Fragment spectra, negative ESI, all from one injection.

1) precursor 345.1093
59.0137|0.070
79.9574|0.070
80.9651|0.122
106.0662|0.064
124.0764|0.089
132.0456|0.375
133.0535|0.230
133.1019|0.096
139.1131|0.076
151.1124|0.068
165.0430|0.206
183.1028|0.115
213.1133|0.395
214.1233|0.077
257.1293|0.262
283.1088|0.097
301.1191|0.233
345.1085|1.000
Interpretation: Likely formula C17H18N2O6 ([M-H]-, ion C17H17N2O6-). Energy setting: 27.5.
Assigned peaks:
59.0137: C2H3O2-
106.0662: C7H8N-
124.0764: C7H10NO-
132.0456: C8H6NO-
133.0535: C8H7NO-•
133.1019: C10H13-
165.0430: C8H7NO3-•
283.1088: C16H15N2O3-
345.1085: C17H17N2O6- precursor

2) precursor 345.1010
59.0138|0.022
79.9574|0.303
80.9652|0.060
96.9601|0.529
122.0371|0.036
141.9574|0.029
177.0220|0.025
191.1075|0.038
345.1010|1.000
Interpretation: Best ion formula, uncertain: C15H21O7S-. Energy setting: 27.5.
Assigned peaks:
59.0138: C2H3O2-
80.9652: HO3S-
96.9601: HO4S-
191.1075: C12H15O2-
345.1010: C15H21O7S- precursor

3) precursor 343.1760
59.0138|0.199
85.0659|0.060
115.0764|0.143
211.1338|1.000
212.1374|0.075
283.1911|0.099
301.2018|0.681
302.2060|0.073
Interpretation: Precursor loses C5H8O4 to 211.1338. Small ions: 115.0764 C6H11O2-, 85.0659 C5H9O-, 59.0138 C2H3O2-. Energy setting: 27.5.

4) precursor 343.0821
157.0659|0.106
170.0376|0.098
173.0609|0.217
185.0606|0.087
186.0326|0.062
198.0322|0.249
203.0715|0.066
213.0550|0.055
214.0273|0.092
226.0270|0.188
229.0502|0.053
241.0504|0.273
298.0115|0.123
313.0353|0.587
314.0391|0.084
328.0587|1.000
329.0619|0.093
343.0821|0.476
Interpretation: Likely formula C18H16O7 ([M-H]-, ion C18H15O7-). Energy setting: 27.5.

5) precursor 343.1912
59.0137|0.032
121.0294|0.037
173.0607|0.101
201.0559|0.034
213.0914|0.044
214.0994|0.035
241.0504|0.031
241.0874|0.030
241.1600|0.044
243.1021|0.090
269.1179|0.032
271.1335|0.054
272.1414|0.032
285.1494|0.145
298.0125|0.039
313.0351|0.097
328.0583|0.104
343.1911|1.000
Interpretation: Best ion formula, uncertain: C21H27O4-. Energy setting: 27.5.

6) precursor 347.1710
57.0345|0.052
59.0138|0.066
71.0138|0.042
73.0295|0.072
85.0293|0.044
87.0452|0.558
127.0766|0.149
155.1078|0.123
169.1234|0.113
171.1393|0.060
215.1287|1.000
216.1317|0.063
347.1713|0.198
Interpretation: Likely formula C16H28O8 ([M-H]-, ion C16H27O8-). Energy setting: 27.5.
Assigned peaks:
57.0345: C3H5O-
59.0138: C2H3O2-
71.0138: C3H3O2-
73.0295: C3H5O2-
85.0293: C4H5O2-
87.0452: C4H7O2-
127.0766: C7H11O2-
155.1078: C9H15O2-
169.1234: C10H17O2-
171.1393: C10H19O2-
215.1287: C11H19O4-
347.1713: C16H27O8- precursor

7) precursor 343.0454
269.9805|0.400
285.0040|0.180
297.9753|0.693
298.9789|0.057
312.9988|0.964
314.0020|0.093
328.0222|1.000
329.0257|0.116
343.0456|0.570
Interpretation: Composition C17H11O8-; not identified further. Energy setting: 27.5.

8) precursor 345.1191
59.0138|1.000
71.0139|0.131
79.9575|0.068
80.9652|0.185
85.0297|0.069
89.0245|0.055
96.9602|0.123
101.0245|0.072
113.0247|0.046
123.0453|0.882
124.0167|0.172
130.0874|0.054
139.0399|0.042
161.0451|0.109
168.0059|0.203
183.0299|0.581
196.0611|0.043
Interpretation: Likely formula C15H22O9 ([M-H]-, ion C15H21O9-). Energy setting: 27.5.
Assigned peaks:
59.0138: C2H3O2-
71.0139: C3H3O2-
85.0297: C4H5O2-
89.0245: C3H5O3-
101.0245: C4H5O3-
113.0247: C5H5O3-
123.0453: C7H7O2-
124.0167: C6H4O3-•
139.0399: C7H7O3-
161.0451: C6H9O5-
183.0299: C8H7O5-

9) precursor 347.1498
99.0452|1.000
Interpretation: Likely formula C19H24O6 ([M-H]-, ion C19H23O6-). Energy setting: 27.5.
Assigned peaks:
99.0452: C5H7O2-

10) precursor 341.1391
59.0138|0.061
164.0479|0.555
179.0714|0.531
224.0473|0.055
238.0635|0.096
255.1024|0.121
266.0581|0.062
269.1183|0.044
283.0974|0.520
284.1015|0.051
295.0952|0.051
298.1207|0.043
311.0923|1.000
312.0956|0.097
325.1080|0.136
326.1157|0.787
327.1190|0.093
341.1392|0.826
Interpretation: Likely formula C20H22O5 ([M-H]-, ion C20H21O5-). Energy setting: 27.5.

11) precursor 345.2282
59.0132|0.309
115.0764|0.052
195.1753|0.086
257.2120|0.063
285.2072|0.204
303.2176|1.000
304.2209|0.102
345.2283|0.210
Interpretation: Composition C18H33O6-; not identified further. Energy setting: 27.5.

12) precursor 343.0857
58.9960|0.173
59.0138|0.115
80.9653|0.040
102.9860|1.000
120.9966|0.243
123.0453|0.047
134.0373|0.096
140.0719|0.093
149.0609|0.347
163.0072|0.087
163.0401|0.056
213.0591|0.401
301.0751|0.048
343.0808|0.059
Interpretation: Ranked ion formulas (unconfirmed): C15H19O7S- (84% of fragment height). If right, neutral C15H20O7S, [M-H]-. If C15H19O7S-: assigned ions: 301.0751 C13H17O6S-, 213.0591 C10H13O3S-, 163.0401 C9H7O3-, 163.0072 C5H7O4S-, 149.0609 C9H9O2-, 123.0453 C7H7O2-, 120.9966 C3H5O3S-, 102.9860 C3H3O2S-, 80.9653 HO3S-, 59.0138 C2H3O2-, 58.9960 C2H3S-. Energy setting: 27.5.

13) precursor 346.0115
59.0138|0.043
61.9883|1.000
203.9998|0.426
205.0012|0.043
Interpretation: Unassigned. Energy setting: 27.5.

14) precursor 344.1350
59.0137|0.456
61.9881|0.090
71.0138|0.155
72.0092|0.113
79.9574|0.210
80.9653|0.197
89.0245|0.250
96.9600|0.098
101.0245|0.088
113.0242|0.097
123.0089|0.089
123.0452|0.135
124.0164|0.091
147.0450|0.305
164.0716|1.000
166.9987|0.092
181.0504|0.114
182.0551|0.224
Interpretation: Precursor loses C6H12O6 to 164.0716. Small ions: 123.0452 C7H7O2-, 101.0245 C4H5O3-, 89.0245 C3H5O3-, 72.0092 C2H2NO2-, 71.0138 C3H3O2-, 59.0137 C2H3O2-. Commonly read as 89.0245 (lactate), though other structures fit. Energy setting: 27.5.

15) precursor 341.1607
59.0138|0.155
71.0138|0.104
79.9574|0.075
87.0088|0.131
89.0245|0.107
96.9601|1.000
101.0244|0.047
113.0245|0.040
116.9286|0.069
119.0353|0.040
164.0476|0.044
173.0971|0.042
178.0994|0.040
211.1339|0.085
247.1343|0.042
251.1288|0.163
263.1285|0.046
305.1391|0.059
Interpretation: Best ion formula, uncertain: C17H25O7-. Some main peaks are unassigned, so the spectrum may be mixed. Energy setting: 27.5.

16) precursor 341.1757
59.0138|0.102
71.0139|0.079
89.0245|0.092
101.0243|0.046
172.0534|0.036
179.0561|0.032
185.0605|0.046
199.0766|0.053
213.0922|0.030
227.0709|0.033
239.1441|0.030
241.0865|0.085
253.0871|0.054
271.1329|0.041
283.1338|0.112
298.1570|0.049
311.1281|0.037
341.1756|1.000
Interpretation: Likely formula C21H26O4 ([M-H]-, ion C21H25O4-). Energy setting: 27.5.
Assigned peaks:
59.0138: C2H3O2-
71.0139: C3H3O2-
89.0245: C3H5O3-
101.0243: C4H5O3-
172.0534: C11H8O2-•
185.0605: C12H9O2-
199.0766: C13H11O2-
213.0922: C14H13O2-
239.1441: C17H19O-
253.0871: C16H13O3-
341.1756: C21H25O4- precursor

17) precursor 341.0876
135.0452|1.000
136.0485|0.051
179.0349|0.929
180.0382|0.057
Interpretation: Likely Caffeic acid 3-glucoside, O=C(O)C=Cc1ccc(O)c(OC2OC(CO)C(O)C(O)C2O)c1 or a close isomer (C15H18O9, [M-H]-). Likely class: Organooxygen compounds. Energy setting: 27.5.
Assigned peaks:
135.0452: C8H7O2-
179.0349: C9H7O4-
Structure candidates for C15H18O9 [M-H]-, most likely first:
10% Glucocaffeic acid, O=C(O)C=Cc1ccc(OC2OC(CO)C(O)C(O)C2O)c(O)c1
10% Caffeic acid hexoside, O=C(C=Cc1ccc(O)c(O)c1)OC1OC(CO)C(O)C(O)C1O
6% Caffeic acid 3-glucoside, O=C(O)C=Cc1ccc(O)c(OC2OC(CO)C(O)C(O)C2O)c1
74% something else

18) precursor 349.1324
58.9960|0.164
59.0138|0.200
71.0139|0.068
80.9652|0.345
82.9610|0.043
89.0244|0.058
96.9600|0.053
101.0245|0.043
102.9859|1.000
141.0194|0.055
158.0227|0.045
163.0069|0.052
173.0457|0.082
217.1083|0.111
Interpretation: Ranked ion formulas (unconfirmed): C15H25O7S- (81% of fragment height). Small ions: 89.0244 C3H5O3-, 71.0139 C3H3O2-, 59.0138 C2H3O2-. Energy setting: 27.5.

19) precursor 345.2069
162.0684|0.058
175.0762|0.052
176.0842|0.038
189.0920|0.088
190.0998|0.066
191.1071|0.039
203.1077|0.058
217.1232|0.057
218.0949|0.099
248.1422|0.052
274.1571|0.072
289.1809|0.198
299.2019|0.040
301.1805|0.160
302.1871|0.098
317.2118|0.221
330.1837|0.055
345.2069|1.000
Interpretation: Composition C21H29O4-; not identified further. Energy setting: 27.5.
Assigned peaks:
162.0684: C10H10O2-•
175.0762: C11H11O2-
176.0842: C11H12O2-•
189.0920: C12H13O2-
190.0998: C12H14O2-•
203.1077: C13H15O2-
217.1232: C14H17O2-
218.0949: C13H14O3-•
248.1422: C15H20O3-•
289.1809: C18H25O3-
299.2019: C20H27O2-
330.1837: C20H26O4-•
345.2069: C21H29O4- precursor

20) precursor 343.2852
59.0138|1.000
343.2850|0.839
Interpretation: Likely formula C20H40O4 ([M-H]-, ion C20H39O4-). Energy setting: 27.5.
Assigned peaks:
59.0138: C2H3O2-
343.2850: C20H39O4- precursor

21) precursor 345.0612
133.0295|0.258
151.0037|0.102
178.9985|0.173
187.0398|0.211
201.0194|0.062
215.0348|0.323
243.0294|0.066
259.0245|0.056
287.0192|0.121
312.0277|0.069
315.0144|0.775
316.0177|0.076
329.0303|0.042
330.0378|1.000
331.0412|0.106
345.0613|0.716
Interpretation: Composition C17H13O8-; not identified further. Energy setting: 27.5.

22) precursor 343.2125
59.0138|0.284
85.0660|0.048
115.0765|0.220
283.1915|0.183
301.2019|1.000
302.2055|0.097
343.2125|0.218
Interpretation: Composition C18H31O6-; not identified further. Energy setting: 27.5.

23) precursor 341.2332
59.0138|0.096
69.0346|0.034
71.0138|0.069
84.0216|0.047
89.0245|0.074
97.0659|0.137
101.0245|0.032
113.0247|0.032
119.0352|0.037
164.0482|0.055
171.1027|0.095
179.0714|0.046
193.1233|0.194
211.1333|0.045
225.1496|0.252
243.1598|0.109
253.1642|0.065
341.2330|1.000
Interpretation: A weak lead: FA 18:2;O3 methyl ester, C19H34O5, [M-H]-. Energy setting: 27.5.
Assigned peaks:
59.0138: C2H3O2-
69.0346: C4H5O-
71.0138: C3H3O2-
89.0245: C3H5O3-
97.0659: C6H9O-
101.0245: C4H5O3-
113.0247: C5H5O3-
119.0352: C4H7O4-
164.0482: C9H8O3-•
171.1027: C9H15O3-
179.0714: C10H11O3-
193.1233: C12H17O2-
225.1496: C13H21O3-
341.2330: C19H33O5- precursor

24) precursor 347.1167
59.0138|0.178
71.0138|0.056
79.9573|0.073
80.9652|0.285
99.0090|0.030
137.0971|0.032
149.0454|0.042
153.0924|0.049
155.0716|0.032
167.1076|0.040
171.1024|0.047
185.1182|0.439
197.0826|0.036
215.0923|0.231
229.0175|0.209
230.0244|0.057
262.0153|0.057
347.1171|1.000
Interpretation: Small ions: 155.0716 C8H11O3-, 99.0090 C4H3O3-, 71.0138 C3H3O2-, 59.0138 C2H3O2-. Energy setting: 27.5.

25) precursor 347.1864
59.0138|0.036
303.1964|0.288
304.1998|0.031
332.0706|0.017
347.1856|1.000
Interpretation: Likely formula C20H28O5 ([M-H]-, ion C20H27O5-). Energy setting: 27.5.

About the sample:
Species named by the depositors: Helianthus annuus
MS platform: Q Exactive
Study: Reference metabolome of Helianthus annuus, several tissues, redundant spectra removed
